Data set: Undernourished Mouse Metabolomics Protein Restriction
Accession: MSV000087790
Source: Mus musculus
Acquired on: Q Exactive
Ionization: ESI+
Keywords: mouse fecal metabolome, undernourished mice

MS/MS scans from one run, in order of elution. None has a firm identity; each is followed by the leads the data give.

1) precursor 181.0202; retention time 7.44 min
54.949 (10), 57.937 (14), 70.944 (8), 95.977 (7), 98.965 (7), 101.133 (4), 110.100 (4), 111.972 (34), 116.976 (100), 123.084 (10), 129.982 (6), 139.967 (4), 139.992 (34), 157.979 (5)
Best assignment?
Reads as inorganic or metal-containing ion. Confidence 0.80.

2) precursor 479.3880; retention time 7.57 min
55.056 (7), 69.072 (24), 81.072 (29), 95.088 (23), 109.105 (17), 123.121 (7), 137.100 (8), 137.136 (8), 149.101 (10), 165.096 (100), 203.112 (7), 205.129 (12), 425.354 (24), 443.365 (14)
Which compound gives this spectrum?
Losses from the precursor: 2 H2O to 443.365, 3 H2O to 425.354.

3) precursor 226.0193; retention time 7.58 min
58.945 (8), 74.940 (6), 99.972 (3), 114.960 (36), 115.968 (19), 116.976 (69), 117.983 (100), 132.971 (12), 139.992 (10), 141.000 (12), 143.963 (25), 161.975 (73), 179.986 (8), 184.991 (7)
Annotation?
Reads as inorganic or metal-containing ion. Confidence 0.80.

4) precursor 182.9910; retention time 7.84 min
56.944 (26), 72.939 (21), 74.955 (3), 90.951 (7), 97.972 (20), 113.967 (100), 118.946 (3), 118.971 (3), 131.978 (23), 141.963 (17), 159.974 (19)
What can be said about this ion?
Reads as inorganic or metal-containing ion. Confidence 0.80.

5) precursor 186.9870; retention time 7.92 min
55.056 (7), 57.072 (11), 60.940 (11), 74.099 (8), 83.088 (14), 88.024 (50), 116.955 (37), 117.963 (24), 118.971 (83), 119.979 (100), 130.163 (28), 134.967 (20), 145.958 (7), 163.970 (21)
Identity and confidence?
Reads as inorganic or metal-containing ion. Confidence 0.80.

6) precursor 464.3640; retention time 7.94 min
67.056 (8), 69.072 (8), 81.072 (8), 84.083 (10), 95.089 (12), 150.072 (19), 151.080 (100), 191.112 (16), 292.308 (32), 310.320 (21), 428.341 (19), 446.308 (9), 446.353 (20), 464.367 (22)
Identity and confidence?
Losses from the precursor: H2O to 446.353, 2 H2O to 428.341.

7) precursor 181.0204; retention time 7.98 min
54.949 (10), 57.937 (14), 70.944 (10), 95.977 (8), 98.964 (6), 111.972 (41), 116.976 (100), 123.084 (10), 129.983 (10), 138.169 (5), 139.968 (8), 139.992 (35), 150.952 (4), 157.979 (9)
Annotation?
Reads as inorganic or metal-containing ion. Confidence 0.80.

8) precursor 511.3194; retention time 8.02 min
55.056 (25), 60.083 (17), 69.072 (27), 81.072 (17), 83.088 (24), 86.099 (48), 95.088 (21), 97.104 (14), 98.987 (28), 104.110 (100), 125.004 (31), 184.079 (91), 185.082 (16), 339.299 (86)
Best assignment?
Best ion formula, uncertain: C26H49NaO6P+. This ion alone may not settle the call. Much of the strong signal is not assigned to this ion.
